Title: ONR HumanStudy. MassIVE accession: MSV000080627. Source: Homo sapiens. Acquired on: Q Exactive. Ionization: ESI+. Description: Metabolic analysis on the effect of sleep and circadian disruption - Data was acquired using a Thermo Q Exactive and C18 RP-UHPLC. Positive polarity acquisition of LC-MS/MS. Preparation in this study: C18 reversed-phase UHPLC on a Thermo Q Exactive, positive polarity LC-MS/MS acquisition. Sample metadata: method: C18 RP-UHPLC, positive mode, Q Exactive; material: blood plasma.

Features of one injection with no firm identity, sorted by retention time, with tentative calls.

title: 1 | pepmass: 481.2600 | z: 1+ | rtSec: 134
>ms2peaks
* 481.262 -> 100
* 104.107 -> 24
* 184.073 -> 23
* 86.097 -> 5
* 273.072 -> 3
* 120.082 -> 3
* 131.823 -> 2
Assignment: Low-mass fragments fit 120.082 C8H10N+, 104.107 C5H14NO+, 86.097 C5H12N+. Possible markers: 104.107 (choline).

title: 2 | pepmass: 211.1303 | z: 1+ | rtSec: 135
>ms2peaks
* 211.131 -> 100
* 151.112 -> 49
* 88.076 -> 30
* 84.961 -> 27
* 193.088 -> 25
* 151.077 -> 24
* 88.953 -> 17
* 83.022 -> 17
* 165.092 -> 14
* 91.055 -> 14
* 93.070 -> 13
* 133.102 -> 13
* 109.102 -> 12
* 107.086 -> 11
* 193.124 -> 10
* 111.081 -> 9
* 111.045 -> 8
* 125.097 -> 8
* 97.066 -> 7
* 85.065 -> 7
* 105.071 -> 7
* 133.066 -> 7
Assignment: Low-mass fragments fit 88.076 C4H10NO+, 85.065 C5H9O+.

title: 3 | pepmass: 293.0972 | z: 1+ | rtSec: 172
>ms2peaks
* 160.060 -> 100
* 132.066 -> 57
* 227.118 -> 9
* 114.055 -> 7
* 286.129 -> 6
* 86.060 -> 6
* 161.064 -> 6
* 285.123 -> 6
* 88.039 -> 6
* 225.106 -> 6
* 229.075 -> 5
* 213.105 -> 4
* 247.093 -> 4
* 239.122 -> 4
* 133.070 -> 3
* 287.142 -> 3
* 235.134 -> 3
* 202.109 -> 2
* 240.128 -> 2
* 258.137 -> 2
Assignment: [M+H]+ of C10H16N2O8, probably EDTA, O=C(O)CN(CCN(CC(=O)O)CC(=O)O)CC(=O)O. This scan alone may not settle the call. Confidence 0.88.
Annotated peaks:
  247.093 = C9H15N2O6+ (CH2O2 lost)
  160.060 = C6H10NO4+ from *CCN(CC(=O)O)CC(=O)O
  132.066 = C5H10NO3+
  114.055 = C5H8NO2+
  88.039 = C3H6NO2+
  86.060 = C4H8NO+
Candidates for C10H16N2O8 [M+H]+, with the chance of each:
  EDTA, O=C(O)CN(CCN(CC(=O)O)CC(=O)O)CC(=O)O (0.88)
  none of these (0.12)

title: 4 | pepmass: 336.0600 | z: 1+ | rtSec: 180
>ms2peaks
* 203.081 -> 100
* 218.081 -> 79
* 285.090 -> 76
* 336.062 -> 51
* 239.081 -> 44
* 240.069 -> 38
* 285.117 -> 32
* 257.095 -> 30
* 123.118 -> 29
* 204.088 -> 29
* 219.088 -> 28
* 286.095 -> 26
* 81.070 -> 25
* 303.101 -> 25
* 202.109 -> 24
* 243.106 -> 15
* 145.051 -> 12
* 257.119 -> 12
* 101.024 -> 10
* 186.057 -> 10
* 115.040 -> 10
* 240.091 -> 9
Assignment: Low-mass fragments fit 115.040 C5H7O3+, 101.024 C4H5O3+, 81.070 C6H9+.

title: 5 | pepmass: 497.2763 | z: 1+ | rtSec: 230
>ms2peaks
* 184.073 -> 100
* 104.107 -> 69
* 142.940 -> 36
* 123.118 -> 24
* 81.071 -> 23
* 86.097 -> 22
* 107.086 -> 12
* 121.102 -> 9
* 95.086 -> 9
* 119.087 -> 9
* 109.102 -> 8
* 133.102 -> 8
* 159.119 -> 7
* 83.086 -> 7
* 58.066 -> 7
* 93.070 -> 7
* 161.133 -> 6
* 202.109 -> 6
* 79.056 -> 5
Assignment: Low-mass fragments fit 161.133 C12H17+, 121.102 C9H13+, 109.102 C8H13+, 107.086 C8H11+, 104.107 C5H14NO+, 95.086 C7H11+, 93.070 C7H9+, 86.097 C5H12N+, 83.086 C6H11+, 81.071 C6H9+, 58.066 C3H8N+. Possible markers: 104.107 (choline).

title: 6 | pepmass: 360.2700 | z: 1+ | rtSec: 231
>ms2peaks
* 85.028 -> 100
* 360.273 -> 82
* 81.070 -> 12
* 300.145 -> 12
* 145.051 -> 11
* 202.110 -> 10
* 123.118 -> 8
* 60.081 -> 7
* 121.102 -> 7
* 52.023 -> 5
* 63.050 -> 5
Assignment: Low-mass fragments fit 123.118 C9H15+, 121.102 C9H13+, 85.028 C4H5O2+, 81.070 C6H9+, 60.081 C3H10N+. Possible markers: 85.028 (the acylcarnitine marker).

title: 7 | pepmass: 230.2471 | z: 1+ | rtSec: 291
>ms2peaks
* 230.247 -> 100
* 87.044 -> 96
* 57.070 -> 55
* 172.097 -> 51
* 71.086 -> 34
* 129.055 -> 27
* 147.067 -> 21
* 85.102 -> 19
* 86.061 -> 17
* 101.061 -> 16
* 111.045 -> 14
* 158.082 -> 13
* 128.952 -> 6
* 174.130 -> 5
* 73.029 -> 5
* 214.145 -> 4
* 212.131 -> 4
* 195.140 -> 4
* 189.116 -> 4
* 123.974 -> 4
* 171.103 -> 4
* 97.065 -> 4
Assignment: Best ion formula, uncertain: C14H32NO+.

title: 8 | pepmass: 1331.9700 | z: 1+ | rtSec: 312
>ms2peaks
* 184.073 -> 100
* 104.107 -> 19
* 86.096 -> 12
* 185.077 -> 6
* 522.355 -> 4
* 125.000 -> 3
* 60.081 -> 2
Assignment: Low-mass fragments fit 104.107 C5H14NO+, 86.096 C5H12N+. Possible markers: 104.107 (choline).

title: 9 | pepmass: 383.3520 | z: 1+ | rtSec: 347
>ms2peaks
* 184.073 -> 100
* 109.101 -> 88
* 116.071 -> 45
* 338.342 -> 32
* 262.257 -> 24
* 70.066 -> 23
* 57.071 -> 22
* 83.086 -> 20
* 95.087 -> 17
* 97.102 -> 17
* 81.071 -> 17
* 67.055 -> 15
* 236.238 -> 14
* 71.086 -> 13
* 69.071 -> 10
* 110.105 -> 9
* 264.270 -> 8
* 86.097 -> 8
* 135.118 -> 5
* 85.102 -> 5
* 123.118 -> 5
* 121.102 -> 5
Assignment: Low-mass fragments fit 135.118 C10H15+, 116.071 C5H10NO2+, 109.101 C8H13+, 95.087 C7H11+, 86.097 C5H12N+, 85.102 C6H13+, 83.086 C6H11+, 81.071 C6H9+, 71.086 C5H11+, 70.066 C4H8N+, 69.071 C5H9+, 67.055 C5H7+, 57.071 C4H9+. Possible markers: 70.066 (proline immonium).

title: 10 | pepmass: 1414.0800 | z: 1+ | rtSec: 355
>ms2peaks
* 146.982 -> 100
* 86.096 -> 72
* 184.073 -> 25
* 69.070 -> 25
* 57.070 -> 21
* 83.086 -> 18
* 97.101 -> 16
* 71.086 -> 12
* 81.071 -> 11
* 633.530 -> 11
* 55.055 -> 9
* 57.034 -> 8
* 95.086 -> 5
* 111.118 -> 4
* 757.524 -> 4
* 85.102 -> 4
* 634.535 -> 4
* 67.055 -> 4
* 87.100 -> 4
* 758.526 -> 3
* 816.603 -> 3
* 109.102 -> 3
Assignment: Low-mass fragments fit 97.101 C7H13+, 86.096 C5H12N+, 83.086 C6H11+, 81.071 C6H9+, 71.086 C5H11+, 69.070 C5H9+, 57.070 C4H9+, 57.034 C3H5O+, 55.055 C4H7+.

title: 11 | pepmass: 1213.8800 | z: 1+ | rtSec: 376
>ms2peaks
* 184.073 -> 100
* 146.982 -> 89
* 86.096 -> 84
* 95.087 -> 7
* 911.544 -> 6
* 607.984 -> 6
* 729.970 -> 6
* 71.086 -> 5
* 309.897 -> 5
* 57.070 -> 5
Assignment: Low-mass fragments fit 86.096 C5H12N+, 71.086 C5H11+.

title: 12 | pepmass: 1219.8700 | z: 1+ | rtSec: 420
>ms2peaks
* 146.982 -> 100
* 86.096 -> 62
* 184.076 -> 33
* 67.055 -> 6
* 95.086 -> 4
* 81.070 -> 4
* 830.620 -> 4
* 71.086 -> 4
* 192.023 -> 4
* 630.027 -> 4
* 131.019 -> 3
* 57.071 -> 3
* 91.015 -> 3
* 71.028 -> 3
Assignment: Low-mass fragments fit 86.096 C5H12N+, 67.055 C5H7+.

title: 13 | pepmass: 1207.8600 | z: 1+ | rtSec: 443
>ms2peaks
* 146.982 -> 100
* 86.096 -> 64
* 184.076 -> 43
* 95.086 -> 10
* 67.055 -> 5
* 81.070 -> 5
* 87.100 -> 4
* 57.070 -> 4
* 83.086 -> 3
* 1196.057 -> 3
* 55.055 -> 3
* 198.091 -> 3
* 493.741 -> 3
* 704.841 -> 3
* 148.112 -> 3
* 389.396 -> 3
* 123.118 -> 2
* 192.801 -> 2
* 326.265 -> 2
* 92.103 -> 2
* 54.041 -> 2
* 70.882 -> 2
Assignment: Low-mass fragments fit 95.086 C7H11+, 86.096 C5H12N+, 81.070 C6H9+, 67.055 C5H7+.

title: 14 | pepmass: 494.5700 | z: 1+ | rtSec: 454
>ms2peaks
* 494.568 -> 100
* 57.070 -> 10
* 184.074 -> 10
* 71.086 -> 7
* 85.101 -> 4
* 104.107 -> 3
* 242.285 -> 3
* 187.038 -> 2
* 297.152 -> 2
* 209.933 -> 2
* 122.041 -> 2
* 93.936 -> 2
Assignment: Low-mass fragments fit 104.107 C5H14NO+, 85.101 C6H13+, 71.086 C5H11+, 57.070 C4H9+. Possible markers: 104.107 (choline).
